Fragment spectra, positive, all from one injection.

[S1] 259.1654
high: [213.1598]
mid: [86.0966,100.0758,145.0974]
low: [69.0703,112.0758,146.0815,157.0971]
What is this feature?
Precursor loses CH2O2 to 213.1598. Fragments: 213.1598 C11H21N2O2+, 100.0758 C5H10NO+, 86.0966 C5H12N+. Tentatively CC(C)CC(=NO)C(=O)NC(CC(C)C)C(=O)O or a related isomer (C12H22N2O4, [M+H]+). Retention time: 4.5 min.
Structure candidates for C12H22N2O4 [M+H]+, most likely first: CC(C)CC(=NO)C(=O)NC(CC(C)C)C(=O)O: 59%; CCC(C)C(NC(=O)C(CC(C)C)=NO)C(=O)O (in silico): 4%; none of these: 37%

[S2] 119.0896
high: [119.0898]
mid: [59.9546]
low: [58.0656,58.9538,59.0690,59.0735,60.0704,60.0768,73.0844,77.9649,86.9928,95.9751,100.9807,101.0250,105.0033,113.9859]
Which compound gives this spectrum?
Precursor loses C2H4O2 to 59.0690. No confident formula. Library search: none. Retention time: 0.3 min.

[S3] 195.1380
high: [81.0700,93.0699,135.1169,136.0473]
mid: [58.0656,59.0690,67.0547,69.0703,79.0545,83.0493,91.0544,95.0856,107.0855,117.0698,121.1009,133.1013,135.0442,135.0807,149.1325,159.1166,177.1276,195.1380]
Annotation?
Precursor loses H2O to 177.1276, 2 H2O to 159.1166, CH2O2 to 149.1325, C2H4O2 to 135.1169. Peaks explained: 135.1169 C10H15+, 133.1013 C10H13+, 93.0699 C7H9+, 81.0700 C6H9+, 79.0545 C6H7+, 67.0547 C5H7+. Composition C12H19O2+; not identified further. Retention time: 4.4 min.

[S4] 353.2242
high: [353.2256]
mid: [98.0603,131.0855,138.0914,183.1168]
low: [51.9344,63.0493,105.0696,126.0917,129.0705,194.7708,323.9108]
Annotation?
Fragments with one fitting formula: 138.0914 C8H12NO+, 131.0855 C10H11+, 129.0705 C10H9+, 126.0917 C7H12NO+, 105.0696 C8H9+, 98.0603 C5H8NO+. No confident formula. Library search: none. Retention time: 4.5 min.

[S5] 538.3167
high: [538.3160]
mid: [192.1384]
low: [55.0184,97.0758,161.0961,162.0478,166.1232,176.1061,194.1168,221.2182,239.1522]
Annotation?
Best ion formula, uncertain: C32H44NO6+. Another ion of the same compound would help confirm this. Retention time: 4.3 min.

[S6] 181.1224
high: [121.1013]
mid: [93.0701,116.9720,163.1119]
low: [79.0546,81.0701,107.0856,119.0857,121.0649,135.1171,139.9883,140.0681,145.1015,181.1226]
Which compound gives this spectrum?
Precursor loses H2O to 163.1119, C2H4O2 to 121.1013. Fragment formulas: 163.1119 C11H15O+, 121.1013 C9H13+. C11H17O2+; most likely C11H16O2 as [M+H]+. No structure assigned. Retention time: 5.3 min.

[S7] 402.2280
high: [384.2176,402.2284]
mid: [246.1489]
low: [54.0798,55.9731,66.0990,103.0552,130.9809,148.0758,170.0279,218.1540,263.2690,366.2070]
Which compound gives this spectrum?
Precursor loses H2O to 384.2176, 2 H2O to 366.2070. Fragment formulas: 384.2176 C23H30NO4+, 246.1489 C15H20NO2+. Tentatively C=CC1=CC2C3OC4(CCC(O4)C(C)CC(=O)C3O)CC(O)C3=NCCC32CC1 or a related isomer (C23H31NO5, [M+H]+). Retention time: 3.2 min.
Structure candidates for C23H31NO5 [M+H]+, most likely first: C=CC1=CC2C3OC4(CCC(O4)C(C)CC(=O)C3O)CC(O)C3=NCCC32CC1: 33%; none of these: 67%

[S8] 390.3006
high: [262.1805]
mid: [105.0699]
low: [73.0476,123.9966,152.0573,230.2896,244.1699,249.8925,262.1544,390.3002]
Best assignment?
C24H40NO3+; most likely C24H39NO3 as [M+H]+. No structure assigned. Retention time: 5.2 min.

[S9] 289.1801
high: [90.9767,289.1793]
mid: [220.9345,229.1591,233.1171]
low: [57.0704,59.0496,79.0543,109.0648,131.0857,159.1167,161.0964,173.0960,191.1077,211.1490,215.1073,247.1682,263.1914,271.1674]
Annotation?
Precursor loses C4H8 to 233.1171, C2H4O2 to 229.1591. Peaks explained: 233.1171 C14H17O3+, 229.1591 C16H21O+, 109.0648 C7H9O+. Best ion formula, uncertain: C18H25O3+. Retention time: 3.6 min.

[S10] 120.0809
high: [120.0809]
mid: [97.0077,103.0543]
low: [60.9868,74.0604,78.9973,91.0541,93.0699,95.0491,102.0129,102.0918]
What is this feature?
Precursor loses NH3 to 103.0543, HCN to 93.0699. Main product ions: 103.0543 C8H7+, 93.0699 C7H9+, 91.0541 C7H7+. Composition C8H10N+; not identified further. Retention time: 2.7 min.

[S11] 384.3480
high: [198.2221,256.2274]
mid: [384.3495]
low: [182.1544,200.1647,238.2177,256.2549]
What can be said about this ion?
Best ion formula, uncertain: C23H46NO3+. Retention time: 5.4 min.
Structure candidates for C23H45NO3 [M+H]+, most likely first: 1-carboxybutyl-[(Z)-2-hydroxyoct-2-enyl]-dipentylazanium, CCCCCC=C(O)C[N+](CCCCC)(CCCCC)C(CCC)C(=O)[O-]: 11%; 2-carboxybutyl-[(Z)-2-hydroxyoct-2-enyl]-dipentylazanium, CCCCCC=C(O)C[N+](CCCCC)(CCCCC)CC(CC)C(=O)[O-]: 8%; 4-carboxybutyl-[(Z)-2-hydroxyoct-2-enyl]-dipentylazanium, CCCCCC=C(O)C[N+](CCCCC)(CCCCC)CCCCC(=O)[O-]: 8%; none of these: 73%

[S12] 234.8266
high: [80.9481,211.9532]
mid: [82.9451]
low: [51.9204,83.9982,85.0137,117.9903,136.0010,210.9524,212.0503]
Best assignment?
Likely inorganic or metal-containing ion. Retention time: 0.4 min.

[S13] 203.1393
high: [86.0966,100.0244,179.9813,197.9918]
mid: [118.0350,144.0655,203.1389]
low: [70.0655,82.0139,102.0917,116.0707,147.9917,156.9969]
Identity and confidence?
Precursor loses C3H9N to 144.0655. C9H19N2O3+; most likely C9H18N2O3 as [M+H]+. No structure assigned. Much of the strong signal is not assigned to this ion. Retention time: 0.4 min.

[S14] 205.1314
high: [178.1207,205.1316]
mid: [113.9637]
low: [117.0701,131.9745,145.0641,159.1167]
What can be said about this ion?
Precursor loses HCN to 178.1207. Best ion formula, uncertain: C10H18N2NaO+. Retention time: 3.4 min.

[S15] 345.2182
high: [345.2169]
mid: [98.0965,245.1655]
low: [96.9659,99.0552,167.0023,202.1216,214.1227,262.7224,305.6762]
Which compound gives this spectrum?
Fragments with one fitting formula: 99.0552 C4H7N2O+, 98.0965 C6H12N+. Formula candidates: C20H29N2O3+ (score 0.36, explains 62%). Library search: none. Retention time: 3.2 min.

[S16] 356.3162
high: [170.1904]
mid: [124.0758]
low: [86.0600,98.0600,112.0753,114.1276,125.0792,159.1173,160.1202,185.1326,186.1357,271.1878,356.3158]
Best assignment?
Best ion formula, uncertain: C21H42NO3+. A better scan would help confirm this. Retention time: 4.9 min.

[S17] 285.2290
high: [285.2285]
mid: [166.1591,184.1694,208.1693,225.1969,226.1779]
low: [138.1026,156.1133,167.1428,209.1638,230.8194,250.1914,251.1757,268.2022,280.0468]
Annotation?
Precursor loses NH3 to 268.2022, H2O + NH3 to 250.1914. Fragments: 268.2022 C14H26N3O2+, 225.1969 C13H25N2O+, 208.1693 C13H22NO+, 184.1694 C11H22NO+, 166.1591 C11H20N+, 156.1133 C7H14N3O+. Best ion formula, uncertain: C14H29N4O2+. Retention time: 3.4 min.

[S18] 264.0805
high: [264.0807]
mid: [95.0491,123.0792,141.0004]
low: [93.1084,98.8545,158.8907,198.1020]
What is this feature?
[M+H]+ of C12H13N3O2S, probably N-(4,6-dimethylpyrimidin-2-yl)benzenesulfonamide, Cc1cc(C)nc(NS(=O)(=O)c2ccccc2)n1. Retention time: 3.3 min.
Structure candidates for C12H13N3O2S [M+H]+, most likely first: N-(4,6-dimethylpyrimidin-2-yl)benzenesulfonamide, Cc1cc(C)nc(NS(=O)(=O)c2ccccc2)n1: 74%; none of these: 26%

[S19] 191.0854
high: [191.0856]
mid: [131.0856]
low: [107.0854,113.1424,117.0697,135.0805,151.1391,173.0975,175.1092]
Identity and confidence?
Composition C15H11+; not identified further. May be an in-source fragment. Retention time: 4.5 min.

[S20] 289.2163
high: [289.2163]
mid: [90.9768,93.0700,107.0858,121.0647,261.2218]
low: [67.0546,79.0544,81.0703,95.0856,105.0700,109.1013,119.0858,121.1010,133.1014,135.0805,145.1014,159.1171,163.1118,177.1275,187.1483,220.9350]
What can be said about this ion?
Precursor loses CO to 261.2218. Composition C19H29O2+; not identified further. Retention time: 5.1 min.

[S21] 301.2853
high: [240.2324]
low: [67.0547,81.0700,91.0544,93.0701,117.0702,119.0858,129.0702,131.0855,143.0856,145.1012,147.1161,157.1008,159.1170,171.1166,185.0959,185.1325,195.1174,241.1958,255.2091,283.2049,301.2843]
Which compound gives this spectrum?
Best ion formula, uncertain: C17H37N2O2+. Retention time: 5.1 min.
Structure candidates for C17H36N2O2 [M+H]+, most likely first: lauramidopropyl dimethylamine oxide, CCCCCCCCCCCC(=O)NCCC[N+](C)(C)[O-]: 40%; none of these: 60%

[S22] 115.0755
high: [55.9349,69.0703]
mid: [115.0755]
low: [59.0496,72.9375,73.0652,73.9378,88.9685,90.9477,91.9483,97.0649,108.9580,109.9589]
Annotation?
Precursor loses CH2O2 to 69.0703. C6H11O2+; most likely C6H10O2 as [M+H]+. No structure assigned. Much of the strong signal is not assigned to this ion. Retention time: 1.2 min.

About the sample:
Source given for the study: environmental samples
Instrument: Q Exactive
Method: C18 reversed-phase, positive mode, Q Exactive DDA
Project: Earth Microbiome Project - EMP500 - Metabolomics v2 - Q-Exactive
